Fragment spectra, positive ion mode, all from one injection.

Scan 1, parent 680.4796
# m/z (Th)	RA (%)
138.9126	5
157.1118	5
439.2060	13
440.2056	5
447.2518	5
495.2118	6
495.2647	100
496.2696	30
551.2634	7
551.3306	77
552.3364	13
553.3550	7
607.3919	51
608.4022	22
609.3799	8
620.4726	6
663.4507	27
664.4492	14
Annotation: [M+NH4]+ of C42H63O4P, probably Tris(2,4-di-tert-butylphenyl)phosphate, CC(C)(C)c1ccc(OP(=O)(Oc2ccc(C(C)(C)C)cc2C(C)(C)C)Oc2ccc(C(C)(C)C)cc2C(C)(C)C)c(C(C)(C)C)c1. Retention 703 s.

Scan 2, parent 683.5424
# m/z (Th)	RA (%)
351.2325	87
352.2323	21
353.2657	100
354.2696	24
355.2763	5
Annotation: Ion formula C38H76NaO8+; adduct and structure open. Retention 486 s.

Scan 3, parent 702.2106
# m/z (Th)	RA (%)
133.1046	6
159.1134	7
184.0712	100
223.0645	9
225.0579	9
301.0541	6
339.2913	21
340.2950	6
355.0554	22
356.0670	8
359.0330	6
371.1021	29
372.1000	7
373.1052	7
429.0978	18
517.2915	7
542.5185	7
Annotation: Reads as siloxane background ion. A better scan would help confirm this. Retention 587 s.

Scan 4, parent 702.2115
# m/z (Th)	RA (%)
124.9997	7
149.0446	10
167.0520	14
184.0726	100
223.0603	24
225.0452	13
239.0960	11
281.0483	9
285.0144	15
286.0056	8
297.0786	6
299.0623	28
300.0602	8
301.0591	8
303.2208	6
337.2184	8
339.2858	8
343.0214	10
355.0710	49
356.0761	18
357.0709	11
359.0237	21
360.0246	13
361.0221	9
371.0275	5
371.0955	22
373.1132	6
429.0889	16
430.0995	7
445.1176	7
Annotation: Reads as siloxane background ion. Retention 586 s.

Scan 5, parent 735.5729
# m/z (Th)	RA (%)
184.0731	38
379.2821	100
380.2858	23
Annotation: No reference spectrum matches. Tentative formulas, best first: C42H80NaO8+ 0.26; C39H79N2O10+ 0.08. Retention 493 s.

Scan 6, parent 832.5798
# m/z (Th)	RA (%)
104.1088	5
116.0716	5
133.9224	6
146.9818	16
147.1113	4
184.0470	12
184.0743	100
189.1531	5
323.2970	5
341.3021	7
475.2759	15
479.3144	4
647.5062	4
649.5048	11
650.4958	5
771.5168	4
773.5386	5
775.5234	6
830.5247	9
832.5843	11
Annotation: Ion C48H83NO8P+, likely [M+H]+ of C48H82NO8P; structure open. Class: Glycerophospholipids. Retention 502 s.
Peak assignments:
184.0743: C12H10NO+
341.3021: C21H41O3+
479.3144: C31H43O4+
775.5234: C45H76O8P+ loss of C3H7N
832.5843: C48H83NO8P+ (precursor)

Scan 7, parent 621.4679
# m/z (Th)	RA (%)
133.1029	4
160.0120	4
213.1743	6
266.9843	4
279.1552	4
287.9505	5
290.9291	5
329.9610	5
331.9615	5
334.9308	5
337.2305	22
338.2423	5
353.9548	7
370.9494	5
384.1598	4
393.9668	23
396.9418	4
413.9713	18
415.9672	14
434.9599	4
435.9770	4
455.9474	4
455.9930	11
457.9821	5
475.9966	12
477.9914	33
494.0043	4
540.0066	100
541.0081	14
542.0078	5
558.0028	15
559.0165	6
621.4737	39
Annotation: Ion formula probably C35H66NaO7+. A better scan would help confirm this. Much of the strong signal is not assigned to this ion. Retention 504 s.

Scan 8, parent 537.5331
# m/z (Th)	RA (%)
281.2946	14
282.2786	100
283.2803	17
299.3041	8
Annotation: Tentatively N-[2-(hexadecanoylamino)ethyl]hexadecanamide, CCCCCCCCCCCCCCCC(=O)NCCNC(=O)CCCCCCCCCCCCCCC or a related isomer (C34H68N2O2, [M+H]+). Class: Fatty Acyls. Retention 615 s.
Structure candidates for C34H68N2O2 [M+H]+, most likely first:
0.68 N-[2-(hexadecanoylamino)ethyl]hexadecanamide, CCCCCCCCCCCCCCCC(=O)NCCNC(=O)CCCCCCCCCCCCCCC
0.32 not listed
Peak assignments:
281.2946: C18H37N2+
282.2786: C18H36NO+
299.3041: C18H39N2O+

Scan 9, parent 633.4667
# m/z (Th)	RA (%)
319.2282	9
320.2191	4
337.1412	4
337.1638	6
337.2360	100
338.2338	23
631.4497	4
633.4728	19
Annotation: Ion formula probably C36H66NaO7+. Retention 477 s.
Structure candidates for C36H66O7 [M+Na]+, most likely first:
0.06 CCCCCC=CCC(O)C(O)CCCCCCCC(=O)OC(CCCCCCCC(=O)O)C(O)CC=CCCCCC (in silico)
0.03 CCCCCC=CCC(O)C(O)CCCCCCCC(=O)OC(CC=CCCCCC)C(O)CCCCCCCC(=O)O (in silico)
0.03 CCCCCCC(O)CC=CCCCCCCC(O)C(=O)OC(CCCCCCC=CCC(O)CCCCCC)C(=O)O (in silico)
0.88 not listed
Peak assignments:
337.2360: C20H33O4+
633.4728: C36H66NaO7+ (precursor)

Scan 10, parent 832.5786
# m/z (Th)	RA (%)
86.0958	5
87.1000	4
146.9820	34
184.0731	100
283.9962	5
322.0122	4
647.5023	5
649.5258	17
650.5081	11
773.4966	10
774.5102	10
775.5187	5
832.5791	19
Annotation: Ion formula probably C46H84NNaO8P+. Class: Glycerophospholipids. Retention 529 s.
Peak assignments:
86.0958: C5H12N+
146.9820: C2H5NaO4P+
647.5023: C43H67O4+
775.5187: C43H77NaO8P+ loss of C3H7N
832.5791: C46H84NNaO8P+ (precursor)

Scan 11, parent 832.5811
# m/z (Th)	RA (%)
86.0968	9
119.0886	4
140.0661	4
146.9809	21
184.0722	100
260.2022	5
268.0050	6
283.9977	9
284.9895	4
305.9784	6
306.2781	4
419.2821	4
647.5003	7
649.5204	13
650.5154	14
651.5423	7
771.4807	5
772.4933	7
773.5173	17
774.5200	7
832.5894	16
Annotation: Likely the lipid PC 40:7 (C48H82NO8P, [M+H]+). Retention 509 s.
Peak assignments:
86.0968: C5H12N+
184.0722: C5H15NO4P+
306.2781: C20H36NO+
649.5204: C46H67NO+•
651.5423: C40H76O4P+
832.5894: C48H83NO8P+ (precursor)

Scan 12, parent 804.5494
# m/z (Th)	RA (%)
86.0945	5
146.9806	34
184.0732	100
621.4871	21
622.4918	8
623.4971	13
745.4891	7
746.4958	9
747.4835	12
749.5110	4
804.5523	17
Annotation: Likely the lipid PC 38:7 (C46H78NO8P, [M+H]+). A better scan would help confirm this. Retention 521 s.
Peak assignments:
184.0732: C5H15NO4P+
621.4871: C41H65O4+
747.4835: C42H70NO8P+•
804.5523: C46H79NO8P+ (precursor)

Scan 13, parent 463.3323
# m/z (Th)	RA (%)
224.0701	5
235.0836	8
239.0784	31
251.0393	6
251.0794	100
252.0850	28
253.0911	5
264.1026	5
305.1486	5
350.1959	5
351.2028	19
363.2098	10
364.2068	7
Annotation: Ion C30H43N2O2+, likely [M+H]+ of C30H42N2O2; structure open. Class: Anthracenes. A better scan would help confirm this. Retention 644 s.
Structure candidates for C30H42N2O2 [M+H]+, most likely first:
0.15 1,4-bis(2-ethylhexylamino)anthracene-9,10-dione, CCCCC(CC)CNc1ccc(NCC(CC)CCCC)c2c1C(=O)c1ccccc1C2=O
0.12 1,4-bis(octylamino)anthracene-9,10-dione, CCCCCCCCNc1ccc(NCCCCCCCC)c2c1C(=O)c1ccccc1C2=O
0.73 not listed
Peak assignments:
224.0701: C14H10NO2+
251.0794: C15H11N2O2+

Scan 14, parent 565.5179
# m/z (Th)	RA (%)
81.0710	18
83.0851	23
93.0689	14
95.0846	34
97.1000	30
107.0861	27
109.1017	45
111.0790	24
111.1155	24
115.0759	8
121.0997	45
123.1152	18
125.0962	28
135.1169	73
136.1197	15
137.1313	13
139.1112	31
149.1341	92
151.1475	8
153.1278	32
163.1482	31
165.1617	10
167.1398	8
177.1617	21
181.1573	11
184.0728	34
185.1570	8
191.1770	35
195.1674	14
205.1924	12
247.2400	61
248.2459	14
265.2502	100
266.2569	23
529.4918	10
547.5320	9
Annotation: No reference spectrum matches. No confident formula. Low-mass fragments fit 163.1482 C12H19+, 151.1475 C11H19+, 139.1112 C9H15O+, 137.1313 C10H17+, 135.1169 C10H15+, 125.0962 C8H13O+, 121.0997 C9H13+, 111.1155 C8H15+, 97.1000 C7H13+, 95.0846 C7H11+, 93.0689 C7H9+, 83.0851 C6H11+. Retention 525 s.

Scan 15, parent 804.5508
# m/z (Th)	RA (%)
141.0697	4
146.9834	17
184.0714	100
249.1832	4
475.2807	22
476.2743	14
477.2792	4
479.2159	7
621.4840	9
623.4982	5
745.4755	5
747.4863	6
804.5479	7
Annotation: Ion C46H79NO8P+, likely [M+H]+ of C46H78NO8P; structure open. Class: Glycerophospholipids. Retention 490 s.
Peak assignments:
141.0697: C11H9+
146.9834: C4H4O4P+
184.0714: C9H12O4+•
249.1832: C16H25O2+
475.2807: C24H44O7P+
476.2743: C23H43NO7P+
479.2159: C25H36O7P+
745.4755: C43H70O8P+ loss of C3H9N
804.5479: C46H79NO8P+ (precursor)

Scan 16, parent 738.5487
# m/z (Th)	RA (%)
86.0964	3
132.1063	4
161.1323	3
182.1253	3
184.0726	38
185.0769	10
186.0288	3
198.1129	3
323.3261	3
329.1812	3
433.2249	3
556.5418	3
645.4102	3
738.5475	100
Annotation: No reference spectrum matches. No confident formula. Low-mass fragments fit 161.1323 C12H17+, 86.0964 C5H12N+. Retention 620 s.

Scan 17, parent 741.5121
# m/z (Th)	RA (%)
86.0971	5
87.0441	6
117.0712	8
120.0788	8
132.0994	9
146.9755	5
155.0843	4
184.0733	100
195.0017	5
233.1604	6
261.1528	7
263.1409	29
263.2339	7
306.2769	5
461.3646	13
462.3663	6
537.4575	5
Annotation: Ion formula probably C40H74N2O8P+. A better scan would help confirm this. Retention 505 s.
Peak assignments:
87.0441: C4H7O2+
155.0843: C12H11+
184.0733: C5H15NO4P+
306.2769: C20H36NO+

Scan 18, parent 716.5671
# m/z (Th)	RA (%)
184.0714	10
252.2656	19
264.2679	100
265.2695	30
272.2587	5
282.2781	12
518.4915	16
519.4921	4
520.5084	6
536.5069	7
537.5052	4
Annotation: Likely the lipid HexCer 34:1;O3 (C40H77NO9, [M+H]+). Retention 618 s.
Peak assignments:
264.2679: C18H34N+
272.2587: C16H34NO2+
282.2781: C18H36NO+
518.4915: C34H64NO2+
520.5084: C34H66NO2+

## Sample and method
Organism: Mus musculus
Mass spectrometer: maXis
Treatment: gavage of Tyrosocholic acid
Material: colon
Extract: methanol-water (7:3)
Health: healthy
Method: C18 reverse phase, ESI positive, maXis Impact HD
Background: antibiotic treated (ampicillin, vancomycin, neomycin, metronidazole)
Project: Antibiotic Mice All Tissue
Keywords: Antibiotics, Bile Acids, Mice tissue
